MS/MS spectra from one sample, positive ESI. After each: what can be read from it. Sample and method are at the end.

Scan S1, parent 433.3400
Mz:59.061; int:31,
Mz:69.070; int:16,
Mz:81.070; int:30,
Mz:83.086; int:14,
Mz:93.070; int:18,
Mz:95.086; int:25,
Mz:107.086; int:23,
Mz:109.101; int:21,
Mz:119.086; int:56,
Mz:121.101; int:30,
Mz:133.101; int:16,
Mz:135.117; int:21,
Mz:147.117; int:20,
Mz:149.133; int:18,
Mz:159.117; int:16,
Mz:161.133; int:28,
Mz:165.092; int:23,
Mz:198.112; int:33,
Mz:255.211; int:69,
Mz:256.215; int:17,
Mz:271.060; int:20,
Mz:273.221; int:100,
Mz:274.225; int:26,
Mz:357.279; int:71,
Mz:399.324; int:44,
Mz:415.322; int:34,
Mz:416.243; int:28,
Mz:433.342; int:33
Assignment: Low-mass fragments fit 161.133 C12H17+, 159.117 C12H15+, 149.133 C11H17+, 147.117 C11H15+, 135.117 C10H15+, 133.101 C10H13+, 121.101 C9H13+, 119.086 C9H11+, 109.101 C8H13+, 107.086 C8H11+, 95.086 C7H11+, 93.070 C7H9+, 83.086 C6H11+, 81.070 C6H9+, 69.070 C5H9+, 59.061 C2H7N2+. Ranked ion formulas (unconfirmed): C26H45N2O3+, score 0.11. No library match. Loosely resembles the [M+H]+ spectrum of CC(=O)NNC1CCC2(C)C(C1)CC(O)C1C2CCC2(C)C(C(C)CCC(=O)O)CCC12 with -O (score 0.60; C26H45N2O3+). Eluted at 4.9 min.

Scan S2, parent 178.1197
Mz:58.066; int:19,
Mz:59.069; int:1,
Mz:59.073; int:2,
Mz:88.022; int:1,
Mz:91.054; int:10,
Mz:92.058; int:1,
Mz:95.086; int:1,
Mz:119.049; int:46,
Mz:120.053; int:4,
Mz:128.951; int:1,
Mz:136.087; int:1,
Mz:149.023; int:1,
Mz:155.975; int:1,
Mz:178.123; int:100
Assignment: Ion C11H16NO+, likely [M+H]+ of C11H15NO; structure open. Confidence 0.80. Eluted at 5.1 min.
Peaks: 58.066 C3H8N+ | 91.054 C7H7+ (C4H9NO lost) | 119.049 C8H7O+ (C3H9N lost) | 178.123 precursor

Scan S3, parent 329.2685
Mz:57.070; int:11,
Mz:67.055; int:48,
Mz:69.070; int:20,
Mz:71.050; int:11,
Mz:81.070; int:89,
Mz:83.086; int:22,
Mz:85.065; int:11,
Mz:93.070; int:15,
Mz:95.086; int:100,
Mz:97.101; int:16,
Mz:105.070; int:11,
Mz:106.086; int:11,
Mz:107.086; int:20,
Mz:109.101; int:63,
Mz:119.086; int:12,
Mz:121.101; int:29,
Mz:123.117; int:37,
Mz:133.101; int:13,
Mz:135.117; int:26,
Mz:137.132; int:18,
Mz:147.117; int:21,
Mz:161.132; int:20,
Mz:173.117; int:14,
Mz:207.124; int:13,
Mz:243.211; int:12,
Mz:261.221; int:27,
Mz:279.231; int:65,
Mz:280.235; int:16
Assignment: Ion C19H37O4+, likely [M+H]+ of C19H36O4; structure open. Confidence 0.85. Eluted at 5.2 min.
Peaks: 57.070 C4H9+ | 67.055 C5H7+ | 69.070 C5H9+ | 71.050 C4H7O+ | 81.070 C6H9+ | 83.086 C6H11+ | 85.065 C5H9O+ | 93.070 C7H9+ | 95.086 C7H11+ | 97.101 C7H13+ | 105.070 C8H9+ | 107.086 C8H11+ | 109.101 C8H13+ | 119.086 C9H11+ | 121.101 C9H13+ | 123.117 C9H15+ | 133.101 C10H13+ | 135.117 C10H15+ | 137.132 C10H17+ | 147.117 C11H15+ | 161.132 C12H17+ | 173.117 C9H17O3+ | 243.211 C18H27+ (CH10O4 lost) | 261.221 C18H29O+ (CH8O3 lost) | 279.231 C18H31O2+ (CH6O2 lost)

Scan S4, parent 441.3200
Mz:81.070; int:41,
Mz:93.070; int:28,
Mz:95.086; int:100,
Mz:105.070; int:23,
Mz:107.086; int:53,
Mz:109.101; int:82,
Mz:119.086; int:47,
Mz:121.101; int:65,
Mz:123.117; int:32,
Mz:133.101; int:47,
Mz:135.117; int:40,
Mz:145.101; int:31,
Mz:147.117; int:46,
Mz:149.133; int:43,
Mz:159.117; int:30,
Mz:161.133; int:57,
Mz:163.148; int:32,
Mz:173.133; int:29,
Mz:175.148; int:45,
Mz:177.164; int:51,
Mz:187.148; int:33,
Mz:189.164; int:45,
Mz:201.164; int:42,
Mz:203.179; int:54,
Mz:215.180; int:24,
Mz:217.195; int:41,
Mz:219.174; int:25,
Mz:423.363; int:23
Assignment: Ion formula probably C25H45O6+. The call may need more than this one scan. Confidence 0.54. Eluted at 5.2 min.
Peaks: 81.070 C6H9+ | 93.070 C7H9+ | 95.086 C7H11+ | 105.070 C8H9+ | 107.086 C8H11+ | 109.101 C8H13+ | 119.086 C9H11+ | 121.101 C9H13+ | 123.117 C9H15+ | 133.101 C10H13+ | 135.117 C10H15+ | 145.101 C11H13+ | 147.117 C11H15+ | 149.133 C11H17+ | 159.117 C12H15+ | 161.133 C12H17+ | 163.148 C12H19+ | 173.133 C13H17+ | 175.148 C13H19+ | 177.164 C13H21+ | 187.148 C14H19+ | 189.164 C14H21+ | 201.164 C15H21+ | 203.179 C15H23+ | 215.180 C16H23+ | 217.195 C16H25+ | 219.174 C15H23O+

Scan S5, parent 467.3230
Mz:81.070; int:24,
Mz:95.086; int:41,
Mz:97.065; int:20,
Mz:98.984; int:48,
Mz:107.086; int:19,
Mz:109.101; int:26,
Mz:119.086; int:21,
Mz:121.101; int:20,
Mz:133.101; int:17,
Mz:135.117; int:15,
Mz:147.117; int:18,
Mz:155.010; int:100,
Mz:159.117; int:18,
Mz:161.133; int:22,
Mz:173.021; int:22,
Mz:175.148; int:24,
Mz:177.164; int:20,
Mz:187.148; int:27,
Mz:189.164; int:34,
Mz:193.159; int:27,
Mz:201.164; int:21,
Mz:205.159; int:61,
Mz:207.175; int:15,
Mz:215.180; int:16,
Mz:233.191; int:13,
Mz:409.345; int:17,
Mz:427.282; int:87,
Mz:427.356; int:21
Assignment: Low-mass fragments fit 161.133 C12H17+, 159.117 C12H15+, 147.117 C11H15+, 135.117 C10H15+, 133.101 C10H13+, 121.101 C9H13+, 119.086 C9H11+, 109.101 C8H13+, 107.086 C8H11+, 95.086 C7H11+, 81.070 C6H9+. No confident formula. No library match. Eluted at 5.2 min.

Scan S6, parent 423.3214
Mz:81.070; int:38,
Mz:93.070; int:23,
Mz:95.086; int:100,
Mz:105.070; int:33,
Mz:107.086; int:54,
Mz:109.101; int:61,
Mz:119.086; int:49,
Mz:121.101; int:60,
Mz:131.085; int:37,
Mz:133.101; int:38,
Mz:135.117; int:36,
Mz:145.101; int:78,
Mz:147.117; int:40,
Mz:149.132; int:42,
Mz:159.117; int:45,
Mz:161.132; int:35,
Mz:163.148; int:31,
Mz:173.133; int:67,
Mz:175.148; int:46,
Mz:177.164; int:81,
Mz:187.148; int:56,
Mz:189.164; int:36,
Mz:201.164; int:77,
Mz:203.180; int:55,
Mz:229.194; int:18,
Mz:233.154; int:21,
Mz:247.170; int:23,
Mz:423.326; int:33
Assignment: Ion formula probably C24H43N2O4+. The call may need more than this one scan. Confidence 0.59. Eluted at 5.3 min.
Peaks: 81.070 C6H9+ | 93.070 C7H9+ | 95.086 C7H11+ | 105.070 C8H9+ | 107.086 C8H11+ | 109.101 C8H13+ | 119.086 C9H11+ | 121.101 C9H13+ | 131.085 C10H11+ | 133.101 C10H13+ | 135.117 C10H15+ | 145.101 C11H13+ | 147.117 C11H15+ | 149.132 C11H17+ | 159.117 C12H15+ | 161.132 C12H17+ | 163.148 C12H19+ | 173.133 C13H17+ | 175.148 C13H19+ | 177.164 C13H21+ | 187.148 C14H19+ | 189.164 C14H21+ | 201.164 C15H21+ | 203.180 C15H23+ | 229.194 C17H25+ | 233.154 C15H21O2+ | 247.170 C16H23O2+ | 423.326 precursor

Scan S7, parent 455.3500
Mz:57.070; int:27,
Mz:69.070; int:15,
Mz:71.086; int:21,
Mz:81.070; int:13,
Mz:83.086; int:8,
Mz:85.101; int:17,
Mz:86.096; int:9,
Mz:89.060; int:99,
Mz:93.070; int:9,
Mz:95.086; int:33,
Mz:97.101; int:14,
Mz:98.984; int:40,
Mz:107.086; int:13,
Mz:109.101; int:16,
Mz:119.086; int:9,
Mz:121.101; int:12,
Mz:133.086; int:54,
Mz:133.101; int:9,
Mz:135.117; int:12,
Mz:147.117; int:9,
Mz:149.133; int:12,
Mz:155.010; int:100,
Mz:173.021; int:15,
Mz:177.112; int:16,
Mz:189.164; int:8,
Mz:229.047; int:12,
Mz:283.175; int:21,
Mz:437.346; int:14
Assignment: Composition C30H47O3+; not identified further. Confidence 0.98. Eluted at 5.3 min.
Peaks: 57.070 C4H9+ | 69.070 C5H9+ | 71.086 C5H11+ | 81.070 C6H9+ | 83.086 C6H11+ | 85.101 C6H13+ | 93.070 C7H9+ | 95.086 C7H11+ | 97.101 C7H13+ | 107.086 C8H11+ | 109.101 C8H13+ | 119.086 C9H11+ | 121.101 C9H13+ | 133.101 C10H13+ | 135.117 C10H15+ | 147.117 C11H15+ | 149.133 C11H17+ | 189.164 C14H21+

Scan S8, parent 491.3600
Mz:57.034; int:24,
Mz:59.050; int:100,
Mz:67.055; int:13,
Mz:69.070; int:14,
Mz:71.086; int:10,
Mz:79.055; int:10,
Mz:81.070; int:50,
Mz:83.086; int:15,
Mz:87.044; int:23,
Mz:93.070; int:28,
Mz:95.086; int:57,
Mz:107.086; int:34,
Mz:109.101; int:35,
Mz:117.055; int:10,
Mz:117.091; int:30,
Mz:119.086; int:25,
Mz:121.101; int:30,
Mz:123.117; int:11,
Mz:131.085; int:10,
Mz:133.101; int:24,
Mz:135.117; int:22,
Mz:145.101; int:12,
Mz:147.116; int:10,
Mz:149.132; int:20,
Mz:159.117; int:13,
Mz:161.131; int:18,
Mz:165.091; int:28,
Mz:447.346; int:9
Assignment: Low-mass fragments fit 159.117 C12H15+, 149.132 C11H17+, 147.116 C11H15+, 145.101 C11H13+, 135.117 C10H15+, 133.101 C10H13+, 131.085 C10H11+, 123.117 C9H15+, 121.101 C9H13+, 119.086 C9H11+, 117.055 C5H9O3+, 109.101 C8H13+, 107.086 C8H11+, 95.086 C7H11+, 93.070 C7H9+, 87.044 C4H7O2+, 83.086 C6H11+, 81.070 C6H9+, 79.055 C6H7+, 71.086 C5H11+, 69.070 C5H9+, 67.055 C5H7+, 59.050 C3H7O+, 57.034 C3H5O+. Ranked ion formulas (unconfirmed): C26H51O8+, score 0.25. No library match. Eluted at 5.3 min.

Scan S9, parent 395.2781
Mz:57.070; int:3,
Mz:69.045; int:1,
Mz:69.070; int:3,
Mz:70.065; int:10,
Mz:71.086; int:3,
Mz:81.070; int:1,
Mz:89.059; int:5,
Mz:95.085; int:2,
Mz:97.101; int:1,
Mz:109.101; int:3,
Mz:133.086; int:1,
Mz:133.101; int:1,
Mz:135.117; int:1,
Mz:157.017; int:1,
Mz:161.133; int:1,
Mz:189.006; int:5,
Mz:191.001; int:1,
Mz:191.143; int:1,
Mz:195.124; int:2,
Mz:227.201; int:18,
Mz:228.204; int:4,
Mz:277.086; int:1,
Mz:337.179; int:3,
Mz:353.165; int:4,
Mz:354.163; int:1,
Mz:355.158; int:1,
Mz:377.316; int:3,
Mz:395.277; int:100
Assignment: Low-mass fragments fit 161.133 C12H17+, 135.117 C10H15+, 133.101 C10H13+, 109.101 C8H13+, 97.101 C7H13+, 95.085 C7H11+, 89.059 C4H9O2+, 81.070 C6H9+, 71.086 C5H11+, 70.065 C4H8N+, 69.070 C5H9+, 69.045 C3H5N2+, 57.070 C4H9+. No confident formula. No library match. Eluted at 5.4 min.

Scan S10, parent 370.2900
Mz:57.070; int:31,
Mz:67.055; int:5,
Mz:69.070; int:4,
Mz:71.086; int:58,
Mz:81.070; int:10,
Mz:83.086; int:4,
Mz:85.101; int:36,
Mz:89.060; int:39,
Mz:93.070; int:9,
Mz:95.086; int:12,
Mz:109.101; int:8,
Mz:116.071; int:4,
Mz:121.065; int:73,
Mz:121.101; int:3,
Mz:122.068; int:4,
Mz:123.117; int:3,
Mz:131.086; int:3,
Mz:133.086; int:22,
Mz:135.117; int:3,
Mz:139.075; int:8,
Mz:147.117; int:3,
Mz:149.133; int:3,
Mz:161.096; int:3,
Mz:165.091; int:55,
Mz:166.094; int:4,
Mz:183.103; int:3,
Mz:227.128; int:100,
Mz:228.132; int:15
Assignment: Low-mass fragments fit 109.101 C8H13+, 95.086 C7H11+, 93.070 C7H9+, 89.060 C4H9O2+, 85.101 C6H13+, 81.070 C6H9+, 71.086 C5H11+, 57.070 C4H9+. No confident formula. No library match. Eluted at 5.4 min.

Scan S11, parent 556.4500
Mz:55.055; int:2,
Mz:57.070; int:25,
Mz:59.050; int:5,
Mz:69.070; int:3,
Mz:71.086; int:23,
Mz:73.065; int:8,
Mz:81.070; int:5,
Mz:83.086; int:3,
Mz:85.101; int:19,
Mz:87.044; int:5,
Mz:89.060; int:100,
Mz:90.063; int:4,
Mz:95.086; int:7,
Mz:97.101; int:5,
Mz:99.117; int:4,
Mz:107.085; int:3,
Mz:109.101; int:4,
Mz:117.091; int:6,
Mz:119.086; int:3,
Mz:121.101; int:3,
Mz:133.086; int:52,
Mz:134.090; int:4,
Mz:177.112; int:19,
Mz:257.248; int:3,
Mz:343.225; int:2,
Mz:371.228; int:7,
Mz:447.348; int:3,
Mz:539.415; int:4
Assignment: Low-mass fragments fit 95.086 C7H11+, 89.060 C4H9O2+, 87.044 C4H7O2+, 85.101 C6H13+, 73.065 C4H9O+, 71.086 C5H11+, 57.070 C4H9+. No confident formula. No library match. Eluted at 5.5 min.

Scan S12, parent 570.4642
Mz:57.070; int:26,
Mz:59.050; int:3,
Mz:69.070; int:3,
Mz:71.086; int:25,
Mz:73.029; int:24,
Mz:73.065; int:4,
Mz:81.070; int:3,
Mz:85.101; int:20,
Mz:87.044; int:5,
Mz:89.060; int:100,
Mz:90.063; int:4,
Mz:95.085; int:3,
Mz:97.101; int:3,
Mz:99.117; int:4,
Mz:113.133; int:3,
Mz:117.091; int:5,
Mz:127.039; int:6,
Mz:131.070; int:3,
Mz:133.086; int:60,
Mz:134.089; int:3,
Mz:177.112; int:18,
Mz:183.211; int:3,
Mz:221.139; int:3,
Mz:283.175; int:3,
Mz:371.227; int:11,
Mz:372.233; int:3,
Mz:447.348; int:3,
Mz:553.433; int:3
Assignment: Low-mass fragments fit 89.060 C4H9O2+, 87.044 C4H7O2+, 85.101 C6H13+, 73.029 C3H5O2+, 71.086 C5H11+, 57.070 C4H9+. No confident formula. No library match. Eluted at 5.5 min.

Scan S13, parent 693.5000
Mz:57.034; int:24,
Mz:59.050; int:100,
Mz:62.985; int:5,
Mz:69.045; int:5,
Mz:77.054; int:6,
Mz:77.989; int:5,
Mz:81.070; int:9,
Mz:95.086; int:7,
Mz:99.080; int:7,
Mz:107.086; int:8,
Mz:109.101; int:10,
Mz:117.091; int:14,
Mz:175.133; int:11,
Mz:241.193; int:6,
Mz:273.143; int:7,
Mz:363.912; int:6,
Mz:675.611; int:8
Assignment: Low-mass fragments fit 109.101 C8H13+, 107.086 C8H11+, 95.086 C7H11+, 81.070 C6H9+, 59.050 C3H7O+, 57.034 C3H5O+. No confident formula. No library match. Eluted at 5.5 min.

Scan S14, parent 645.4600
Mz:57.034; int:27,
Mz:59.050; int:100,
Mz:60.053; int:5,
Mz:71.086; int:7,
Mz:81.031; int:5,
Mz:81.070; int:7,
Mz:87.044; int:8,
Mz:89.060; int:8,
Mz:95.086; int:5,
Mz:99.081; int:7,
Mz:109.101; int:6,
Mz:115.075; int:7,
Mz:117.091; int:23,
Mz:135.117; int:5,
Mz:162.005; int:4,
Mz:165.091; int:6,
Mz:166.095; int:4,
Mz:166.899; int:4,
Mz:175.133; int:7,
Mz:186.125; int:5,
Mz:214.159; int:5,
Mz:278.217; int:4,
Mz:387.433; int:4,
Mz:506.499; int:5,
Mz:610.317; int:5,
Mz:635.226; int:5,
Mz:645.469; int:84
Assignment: Low-mass fragments fit 109.101 C8H13+, 95.086 C7H11+, 89.060 C4H9O2+, 87.044 C4H7O2+, 81.070 C6H9+, 71.086 C5H11+, 59.050 C3H7O+, 57.034 C3H5O+. No confident formula. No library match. Eluted at 5.5 min.

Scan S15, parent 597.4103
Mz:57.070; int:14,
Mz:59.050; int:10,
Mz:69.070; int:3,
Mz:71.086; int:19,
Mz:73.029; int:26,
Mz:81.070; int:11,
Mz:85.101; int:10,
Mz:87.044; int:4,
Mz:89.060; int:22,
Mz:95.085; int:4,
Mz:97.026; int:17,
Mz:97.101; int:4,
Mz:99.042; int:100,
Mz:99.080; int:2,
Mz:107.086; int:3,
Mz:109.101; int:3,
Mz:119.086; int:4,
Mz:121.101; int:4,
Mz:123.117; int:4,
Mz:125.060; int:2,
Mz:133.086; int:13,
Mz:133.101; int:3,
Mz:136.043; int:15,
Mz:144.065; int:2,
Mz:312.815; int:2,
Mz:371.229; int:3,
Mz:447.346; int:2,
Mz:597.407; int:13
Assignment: Low-mass fragments fit 89.060 C4H9O2+, 85.101 C6H13+, 81.070 C6H9+, 73.029 C3H5O2+, 71.086 C5H11+, 59.050 C3H7O+, 57.070 C4H9+. No confident formula. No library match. Eluted at 5.6 min.

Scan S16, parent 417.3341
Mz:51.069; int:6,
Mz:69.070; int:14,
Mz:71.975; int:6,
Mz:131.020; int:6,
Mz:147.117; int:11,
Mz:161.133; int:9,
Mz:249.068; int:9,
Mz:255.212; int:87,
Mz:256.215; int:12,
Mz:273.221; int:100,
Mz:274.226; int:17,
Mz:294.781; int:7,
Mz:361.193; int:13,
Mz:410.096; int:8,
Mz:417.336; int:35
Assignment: Tentatively Tigogenin, CC1CCC2(OC1)OC1CC3C4CCC5CC(O)CCC5(C)C4CCC3(C)C1C2C (C27H44O3, [M+H]+). Confidence 0.55. Eluted at 5.9 min.
Ranked candidates for C27H44O3 [M+H]+: 55% Tigogenin, CC1CCC2(OC1)OC1CC3C4CCC5CC(O)CCC5(C)C4CCC3(C)C1C2C | 9% CC1CCC2(OC1)OC1CC3C4CCC5CCC(O)CC5(C)C4CCC3(C)C1C2C | 3% CC1=C(CCC(C)CO)OC2CC3C4CCC5CC(O)CCC5(C)C4CCC3(C)C12 | 33% not listed
Peaks: 69.070 C5H9+ | 147.117 C11H15+ | 161.133 C12H17+ | 255.212 C19H27+ | 273.221 C19H29O+ | 417.336 precursor

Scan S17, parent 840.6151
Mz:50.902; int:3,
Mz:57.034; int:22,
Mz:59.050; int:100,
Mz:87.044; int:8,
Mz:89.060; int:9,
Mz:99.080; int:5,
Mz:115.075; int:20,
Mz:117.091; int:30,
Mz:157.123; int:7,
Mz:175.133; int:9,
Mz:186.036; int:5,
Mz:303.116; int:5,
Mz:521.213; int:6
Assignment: Low-mass fragments fit 89.060 C4H9O2+, 87.044 C4H7O2+, 59.050 C3H7O+, 57.034 C3H5O+. No confident formula. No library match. Eluted at 6.1 min.

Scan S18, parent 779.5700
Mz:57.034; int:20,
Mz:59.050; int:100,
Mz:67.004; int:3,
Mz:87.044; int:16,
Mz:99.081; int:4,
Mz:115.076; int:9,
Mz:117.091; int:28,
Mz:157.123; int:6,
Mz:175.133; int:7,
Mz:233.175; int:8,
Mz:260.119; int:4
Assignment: Low-mass fragments fit 157.123 C9H17O2+, 87.044 C4H7O2+, 59.050 C3H7O+, 57.034 C3H5O+. No confident formula. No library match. Eluted at 6.7 min.

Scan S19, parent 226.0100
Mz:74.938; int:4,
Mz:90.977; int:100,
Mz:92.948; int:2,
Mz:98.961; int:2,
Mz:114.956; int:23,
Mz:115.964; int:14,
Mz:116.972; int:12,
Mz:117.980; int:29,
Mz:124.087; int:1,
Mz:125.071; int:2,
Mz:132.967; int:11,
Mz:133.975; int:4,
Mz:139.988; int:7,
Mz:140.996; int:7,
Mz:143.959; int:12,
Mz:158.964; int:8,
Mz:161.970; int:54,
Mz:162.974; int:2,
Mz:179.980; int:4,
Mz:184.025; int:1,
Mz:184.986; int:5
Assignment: Likely inorganic or metal-containing ion. Confidence 0.80. Eluted at 7.6 min.

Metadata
Sample origin: Mus musculus
Acquired on: Q Exactive
Preparation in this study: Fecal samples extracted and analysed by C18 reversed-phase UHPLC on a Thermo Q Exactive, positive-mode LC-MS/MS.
Latitude and longitude as deposited: 42.06 N, 87.67 W
Strain: C57BL/6N
Material: feces
Treatment: control (no sleep disruption)
Medium: regular chow diet
Time: day 2 of sleep disruption
Method: C18 RP UHPLC, Q Exactive, positive mode
Dataset: ONR MouseStudy
Tags: Sleep Disruption
MassIVE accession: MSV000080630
